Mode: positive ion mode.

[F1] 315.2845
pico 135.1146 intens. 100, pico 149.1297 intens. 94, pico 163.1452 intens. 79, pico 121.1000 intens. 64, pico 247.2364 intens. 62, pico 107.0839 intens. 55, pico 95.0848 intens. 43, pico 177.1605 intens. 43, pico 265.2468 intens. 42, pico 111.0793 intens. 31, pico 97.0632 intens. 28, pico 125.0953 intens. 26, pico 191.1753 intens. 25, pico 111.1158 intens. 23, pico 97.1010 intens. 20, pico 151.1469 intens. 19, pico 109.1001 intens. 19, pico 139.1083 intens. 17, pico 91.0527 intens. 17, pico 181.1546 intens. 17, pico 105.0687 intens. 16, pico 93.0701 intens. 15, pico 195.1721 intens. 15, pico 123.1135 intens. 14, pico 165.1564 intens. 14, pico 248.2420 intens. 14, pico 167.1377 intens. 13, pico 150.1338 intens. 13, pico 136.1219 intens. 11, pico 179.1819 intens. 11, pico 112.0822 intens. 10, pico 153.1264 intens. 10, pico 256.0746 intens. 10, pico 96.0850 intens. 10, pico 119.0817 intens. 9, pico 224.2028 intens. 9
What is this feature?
Fragments with one fitting formula: 111.1158 C8H15+, 97.1010 C7H13+, 93.0701 C7H9+. Retention 719 s.

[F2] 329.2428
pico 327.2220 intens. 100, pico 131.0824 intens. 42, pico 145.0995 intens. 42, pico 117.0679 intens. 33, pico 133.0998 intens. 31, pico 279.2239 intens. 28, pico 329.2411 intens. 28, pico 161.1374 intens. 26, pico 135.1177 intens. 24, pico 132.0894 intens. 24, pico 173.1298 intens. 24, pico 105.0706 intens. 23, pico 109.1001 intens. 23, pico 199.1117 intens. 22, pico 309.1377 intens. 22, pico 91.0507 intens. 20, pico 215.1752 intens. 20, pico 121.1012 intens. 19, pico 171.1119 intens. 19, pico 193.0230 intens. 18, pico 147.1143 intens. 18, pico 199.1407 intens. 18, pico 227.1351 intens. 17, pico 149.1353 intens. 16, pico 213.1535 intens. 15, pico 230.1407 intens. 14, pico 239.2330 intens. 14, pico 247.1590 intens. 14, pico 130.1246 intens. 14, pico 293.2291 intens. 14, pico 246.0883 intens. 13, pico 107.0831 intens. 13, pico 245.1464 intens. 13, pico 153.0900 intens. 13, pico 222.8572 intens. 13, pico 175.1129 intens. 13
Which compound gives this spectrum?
Fragments with one fitting formula: 135.1177 C10H15+, 121.1012 C9H13+, 105.0706 C8H9+. Retention 700 s.

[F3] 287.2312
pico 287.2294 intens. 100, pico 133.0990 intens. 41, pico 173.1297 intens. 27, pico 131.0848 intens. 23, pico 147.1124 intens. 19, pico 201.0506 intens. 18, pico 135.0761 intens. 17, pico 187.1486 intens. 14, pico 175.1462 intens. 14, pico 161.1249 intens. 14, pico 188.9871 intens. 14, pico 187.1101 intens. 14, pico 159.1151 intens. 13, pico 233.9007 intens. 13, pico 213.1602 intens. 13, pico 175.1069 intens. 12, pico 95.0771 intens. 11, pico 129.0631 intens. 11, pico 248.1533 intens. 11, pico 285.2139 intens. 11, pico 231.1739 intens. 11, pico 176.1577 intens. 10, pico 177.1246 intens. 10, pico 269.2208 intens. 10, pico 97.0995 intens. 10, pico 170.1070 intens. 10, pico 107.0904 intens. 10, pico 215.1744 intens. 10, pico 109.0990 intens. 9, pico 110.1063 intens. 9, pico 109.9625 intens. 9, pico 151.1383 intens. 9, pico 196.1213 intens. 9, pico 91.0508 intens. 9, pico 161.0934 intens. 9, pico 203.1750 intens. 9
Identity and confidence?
Losses from the precursor: H2O to 269.2208. Retention 710 s.

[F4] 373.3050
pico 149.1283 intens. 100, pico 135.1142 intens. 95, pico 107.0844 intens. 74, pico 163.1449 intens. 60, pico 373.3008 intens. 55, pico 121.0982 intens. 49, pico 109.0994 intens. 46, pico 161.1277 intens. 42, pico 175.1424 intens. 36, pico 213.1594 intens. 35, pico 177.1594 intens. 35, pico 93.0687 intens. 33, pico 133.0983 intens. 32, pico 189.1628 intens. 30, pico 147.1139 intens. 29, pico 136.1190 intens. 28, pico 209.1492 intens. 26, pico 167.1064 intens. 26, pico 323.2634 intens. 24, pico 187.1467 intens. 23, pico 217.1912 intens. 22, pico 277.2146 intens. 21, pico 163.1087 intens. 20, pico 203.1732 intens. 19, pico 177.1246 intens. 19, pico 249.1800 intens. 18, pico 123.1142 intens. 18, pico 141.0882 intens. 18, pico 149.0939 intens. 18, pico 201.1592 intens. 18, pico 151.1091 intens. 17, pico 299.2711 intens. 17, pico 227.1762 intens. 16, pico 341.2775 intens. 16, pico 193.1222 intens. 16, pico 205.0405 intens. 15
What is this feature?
Losses from the precursor: CH4O to 341.2775. Retention 715 s.

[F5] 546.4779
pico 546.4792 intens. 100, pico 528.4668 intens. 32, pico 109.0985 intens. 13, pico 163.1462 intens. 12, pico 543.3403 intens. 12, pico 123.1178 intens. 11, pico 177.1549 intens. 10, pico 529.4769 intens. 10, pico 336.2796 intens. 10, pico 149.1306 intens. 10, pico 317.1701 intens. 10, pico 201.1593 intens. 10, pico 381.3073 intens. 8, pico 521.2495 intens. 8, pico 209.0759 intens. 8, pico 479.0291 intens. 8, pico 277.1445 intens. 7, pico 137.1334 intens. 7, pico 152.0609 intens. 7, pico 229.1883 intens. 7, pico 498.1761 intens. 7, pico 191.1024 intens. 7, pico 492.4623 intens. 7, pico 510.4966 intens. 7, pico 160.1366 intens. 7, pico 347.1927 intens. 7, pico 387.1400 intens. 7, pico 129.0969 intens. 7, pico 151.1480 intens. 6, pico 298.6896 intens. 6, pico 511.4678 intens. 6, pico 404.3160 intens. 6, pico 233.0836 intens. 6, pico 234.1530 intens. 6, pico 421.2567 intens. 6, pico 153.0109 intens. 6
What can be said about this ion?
Losses from the precursor: H2O to 528.4668. Fragments with one fitting formula: 151.1480 C11H19+, 137.1334 C10H17+, 123.1178 C9H15+. Retention 688 s.

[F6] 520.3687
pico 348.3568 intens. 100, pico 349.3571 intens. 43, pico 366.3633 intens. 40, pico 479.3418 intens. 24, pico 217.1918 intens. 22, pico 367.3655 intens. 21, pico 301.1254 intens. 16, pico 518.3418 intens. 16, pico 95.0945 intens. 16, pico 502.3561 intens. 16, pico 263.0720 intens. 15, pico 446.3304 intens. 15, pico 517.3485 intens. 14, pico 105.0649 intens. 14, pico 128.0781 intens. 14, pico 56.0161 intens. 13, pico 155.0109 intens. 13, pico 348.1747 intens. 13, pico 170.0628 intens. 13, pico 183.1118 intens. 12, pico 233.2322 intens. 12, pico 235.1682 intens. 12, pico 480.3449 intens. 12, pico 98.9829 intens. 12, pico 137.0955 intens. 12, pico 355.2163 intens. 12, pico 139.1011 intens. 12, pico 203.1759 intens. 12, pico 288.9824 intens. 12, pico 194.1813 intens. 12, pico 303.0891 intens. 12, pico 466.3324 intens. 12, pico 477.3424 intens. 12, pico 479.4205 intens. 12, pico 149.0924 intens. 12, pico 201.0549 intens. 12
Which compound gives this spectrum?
Losses from the precursor: H2O to 502.3561. Fragments with one fitting formula: 105.0649 C3H9N2O2+. Retention 692 s.

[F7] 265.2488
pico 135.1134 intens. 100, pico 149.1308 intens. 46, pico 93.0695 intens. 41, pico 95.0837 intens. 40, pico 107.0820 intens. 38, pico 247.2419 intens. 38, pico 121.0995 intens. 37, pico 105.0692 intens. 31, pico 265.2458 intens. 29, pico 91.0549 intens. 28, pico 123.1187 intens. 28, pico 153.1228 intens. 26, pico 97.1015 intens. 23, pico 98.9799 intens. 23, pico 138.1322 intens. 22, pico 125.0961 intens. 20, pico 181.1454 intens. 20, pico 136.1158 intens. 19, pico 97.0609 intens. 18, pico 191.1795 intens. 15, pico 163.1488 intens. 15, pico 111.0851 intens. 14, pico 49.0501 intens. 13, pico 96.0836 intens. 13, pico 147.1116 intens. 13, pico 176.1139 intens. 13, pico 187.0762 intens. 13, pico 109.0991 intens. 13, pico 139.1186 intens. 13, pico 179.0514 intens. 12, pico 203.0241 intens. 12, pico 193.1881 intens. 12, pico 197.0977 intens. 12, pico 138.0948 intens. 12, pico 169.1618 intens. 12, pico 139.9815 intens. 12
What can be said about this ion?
Unknown. Retention 719 s.

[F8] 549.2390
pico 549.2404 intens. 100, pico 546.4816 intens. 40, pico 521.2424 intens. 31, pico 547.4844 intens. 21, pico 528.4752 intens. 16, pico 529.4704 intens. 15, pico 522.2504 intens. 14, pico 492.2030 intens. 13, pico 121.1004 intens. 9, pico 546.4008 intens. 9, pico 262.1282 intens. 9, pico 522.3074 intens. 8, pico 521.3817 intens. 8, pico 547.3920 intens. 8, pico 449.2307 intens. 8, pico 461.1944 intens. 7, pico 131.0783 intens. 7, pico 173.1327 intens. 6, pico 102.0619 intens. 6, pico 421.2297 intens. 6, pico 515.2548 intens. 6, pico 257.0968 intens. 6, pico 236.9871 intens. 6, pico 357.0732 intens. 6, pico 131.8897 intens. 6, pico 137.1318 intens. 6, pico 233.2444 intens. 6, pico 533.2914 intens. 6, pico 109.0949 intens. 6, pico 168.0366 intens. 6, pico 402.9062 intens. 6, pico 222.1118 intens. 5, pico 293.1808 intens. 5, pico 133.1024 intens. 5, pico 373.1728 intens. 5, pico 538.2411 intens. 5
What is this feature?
Losses from the precursor: CO to 521.2424. Fragments with one fitting formula: 173.1327 C13H17+, 137.1318 C10H17+. Retention 692 s.

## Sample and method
Listed for the study as a whole: Homo sapiens, Rattus norvegicus
Acquired on: maXis
Preparation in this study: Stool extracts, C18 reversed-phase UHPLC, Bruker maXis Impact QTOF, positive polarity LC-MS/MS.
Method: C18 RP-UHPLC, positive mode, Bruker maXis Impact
Material: stool
Data set: Global Stool Dataset - C18-LC-MS/MS Positive polarity
MassIVE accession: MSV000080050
